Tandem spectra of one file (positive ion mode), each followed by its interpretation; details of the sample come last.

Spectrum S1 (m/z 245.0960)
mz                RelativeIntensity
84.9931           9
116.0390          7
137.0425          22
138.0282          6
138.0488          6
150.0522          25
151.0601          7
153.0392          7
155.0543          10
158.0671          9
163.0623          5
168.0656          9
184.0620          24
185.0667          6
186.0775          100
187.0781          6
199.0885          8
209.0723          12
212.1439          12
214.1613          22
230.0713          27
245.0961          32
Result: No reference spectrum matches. Formula: undetermined. By mass alone: 168.0656 C8H10NO3+. Observed at 0.3 min.

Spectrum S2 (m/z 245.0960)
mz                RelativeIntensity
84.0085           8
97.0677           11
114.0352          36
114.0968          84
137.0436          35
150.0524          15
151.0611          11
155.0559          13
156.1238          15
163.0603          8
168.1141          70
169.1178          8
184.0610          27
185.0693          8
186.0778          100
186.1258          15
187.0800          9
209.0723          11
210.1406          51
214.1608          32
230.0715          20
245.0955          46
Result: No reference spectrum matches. Formula: undetermined. By mass alone: 84.0085 C3H2NO2+. Observed at 0.3 min.

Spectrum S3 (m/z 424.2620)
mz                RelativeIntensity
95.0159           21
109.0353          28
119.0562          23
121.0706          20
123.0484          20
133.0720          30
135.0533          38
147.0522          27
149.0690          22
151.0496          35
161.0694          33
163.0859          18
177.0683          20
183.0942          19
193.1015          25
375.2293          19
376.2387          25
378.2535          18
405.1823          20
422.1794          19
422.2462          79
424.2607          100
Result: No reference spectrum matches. Formula: undetermined. Observed at 0.4 min.

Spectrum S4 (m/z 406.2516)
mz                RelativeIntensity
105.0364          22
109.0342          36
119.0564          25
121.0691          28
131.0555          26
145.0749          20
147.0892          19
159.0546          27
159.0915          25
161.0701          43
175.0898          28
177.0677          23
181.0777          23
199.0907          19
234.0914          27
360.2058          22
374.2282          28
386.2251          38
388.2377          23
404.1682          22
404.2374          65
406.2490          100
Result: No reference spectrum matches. Formula: undetermined. Observed at 0.4 min.

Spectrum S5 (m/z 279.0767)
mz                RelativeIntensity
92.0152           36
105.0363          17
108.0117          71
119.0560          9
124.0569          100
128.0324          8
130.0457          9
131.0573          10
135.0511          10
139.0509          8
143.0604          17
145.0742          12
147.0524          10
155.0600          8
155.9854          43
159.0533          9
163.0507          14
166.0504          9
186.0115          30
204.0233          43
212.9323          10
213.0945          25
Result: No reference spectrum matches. Formula: undetermined. By mass alone: 143.0604 C9H7N2+. Observed at 0.5 min.

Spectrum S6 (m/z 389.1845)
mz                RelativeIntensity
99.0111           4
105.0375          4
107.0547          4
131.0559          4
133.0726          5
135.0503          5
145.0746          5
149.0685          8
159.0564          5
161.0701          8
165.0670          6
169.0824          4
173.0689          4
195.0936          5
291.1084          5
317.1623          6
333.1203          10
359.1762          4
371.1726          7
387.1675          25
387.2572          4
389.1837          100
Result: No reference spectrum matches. Formula: undetermined. Losses from the precursor: H2O to 371.1726, C4H8 to 333.1203. Observed at 0.5 min.

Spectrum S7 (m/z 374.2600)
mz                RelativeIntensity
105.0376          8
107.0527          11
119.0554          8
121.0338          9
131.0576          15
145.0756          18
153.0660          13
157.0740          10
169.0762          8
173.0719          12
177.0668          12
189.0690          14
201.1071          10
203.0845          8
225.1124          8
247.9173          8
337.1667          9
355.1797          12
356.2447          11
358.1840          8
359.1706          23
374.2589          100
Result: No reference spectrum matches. Formula: undetermined. By mass alone: 153.0660 C7H9N2O2+, 145.0756 C9H9N2+. Observed at 0.6 min.

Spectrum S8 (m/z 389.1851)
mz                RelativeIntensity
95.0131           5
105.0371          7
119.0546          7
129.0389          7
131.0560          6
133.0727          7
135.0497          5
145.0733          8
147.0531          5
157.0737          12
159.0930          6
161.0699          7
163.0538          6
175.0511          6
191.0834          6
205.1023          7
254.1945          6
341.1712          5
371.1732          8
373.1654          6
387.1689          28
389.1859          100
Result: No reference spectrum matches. Formula: undetermined. Losses from the precursor: H2O to 371.1732. By mass alone: 95.0131 C5H3O2+. Observed at 0.6 min.

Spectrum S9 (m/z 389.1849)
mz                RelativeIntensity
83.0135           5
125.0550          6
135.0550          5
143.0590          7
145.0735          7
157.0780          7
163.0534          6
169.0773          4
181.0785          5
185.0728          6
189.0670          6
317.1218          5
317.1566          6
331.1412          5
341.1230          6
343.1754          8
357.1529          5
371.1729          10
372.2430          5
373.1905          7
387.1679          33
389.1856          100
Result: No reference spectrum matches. Formula: undetermined. Losses from the precursor: H2O to 371.1729. Observed at 0.6 min.

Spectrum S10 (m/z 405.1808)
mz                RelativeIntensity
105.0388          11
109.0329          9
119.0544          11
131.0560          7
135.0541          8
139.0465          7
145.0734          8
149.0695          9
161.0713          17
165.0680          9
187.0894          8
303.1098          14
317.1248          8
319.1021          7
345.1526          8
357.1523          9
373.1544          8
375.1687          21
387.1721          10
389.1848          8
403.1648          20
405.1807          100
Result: Ion formula probably C24H25N2O4+. This scan alone may not settle the call. Observed at 0.6 min.

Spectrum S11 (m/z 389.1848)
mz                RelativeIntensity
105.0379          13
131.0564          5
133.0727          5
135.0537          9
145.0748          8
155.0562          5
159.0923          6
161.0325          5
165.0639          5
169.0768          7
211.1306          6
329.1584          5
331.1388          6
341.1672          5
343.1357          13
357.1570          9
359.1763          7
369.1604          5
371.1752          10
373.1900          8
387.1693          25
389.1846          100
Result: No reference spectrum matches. Formula: undetermined. Losses from the precursor: CH4O to 357.1570. Observed at 0.6 min.

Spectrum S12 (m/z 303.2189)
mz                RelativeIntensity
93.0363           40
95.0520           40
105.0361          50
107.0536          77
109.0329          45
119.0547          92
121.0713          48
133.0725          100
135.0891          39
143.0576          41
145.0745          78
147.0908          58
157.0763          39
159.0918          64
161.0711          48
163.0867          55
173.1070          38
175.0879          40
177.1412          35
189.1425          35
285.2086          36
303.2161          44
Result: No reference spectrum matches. Formula: undetermined. Losses from the precursor: H2O to 285.2086. By mass alone: 173.1070 C11H13N2+, 157.0763 C10H9N2+. Observed at 0.7 min.

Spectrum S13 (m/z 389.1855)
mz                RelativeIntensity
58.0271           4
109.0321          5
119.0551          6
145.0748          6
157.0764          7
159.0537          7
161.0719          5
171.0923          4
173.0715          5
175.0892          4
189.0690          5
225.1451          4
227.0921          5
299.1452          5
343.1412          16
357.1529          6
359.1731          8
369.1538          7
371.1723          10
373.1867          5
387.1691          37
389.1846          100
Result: Ion formula probably C22H26N2NaO3+. Another ion of the same compound would help confirm this. Observed at 0.8 min.

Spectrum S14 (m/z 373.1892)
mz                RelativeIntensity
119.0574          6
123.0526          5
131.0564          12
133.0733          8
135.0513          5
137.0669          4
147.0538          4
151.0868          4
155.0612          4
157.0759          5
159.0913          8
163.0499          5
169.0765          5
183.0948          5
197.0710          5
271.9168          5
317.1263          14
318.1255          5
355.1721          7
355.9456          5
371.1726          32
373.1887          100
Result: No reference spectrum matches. Formula: undetermined. Losses from the precursor: C4H8 to 317.1263. By mass alone: 169.0765 C11H9N2+, 157.0759 C10H9N2+, 151.0868 C8H11N2O+. Observed at 0.8 min.

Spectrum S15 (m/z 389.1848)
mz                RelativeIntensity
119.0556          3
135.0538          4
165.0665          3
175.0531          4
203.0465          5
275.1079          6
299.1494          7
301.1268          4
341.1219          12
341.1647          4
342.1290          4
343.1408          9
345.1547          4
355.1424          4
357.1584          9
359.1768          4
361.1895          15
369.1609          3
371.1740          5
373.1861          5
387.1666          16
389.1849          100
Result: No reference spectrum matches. Formula: undetermined. Losses from the precursor: H2O to 371.1740, CO to 361.1895, CH4O to 357.1584. Observed at 0.9 min.

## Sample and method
Source: Sarcophyton trocheliophorum
Mass spectrometer: maXis
Sample metadata: extract: dichloromethane-methanol (1:1); setting: Wonder Channel; latitude and longitude as deposited: 7.18 N, 134.36 E; method: C18 reverse phase, ESI positive, maXis; material: soft coral crude extract
Title: Sarcophyton coral samples from Palau
Accession: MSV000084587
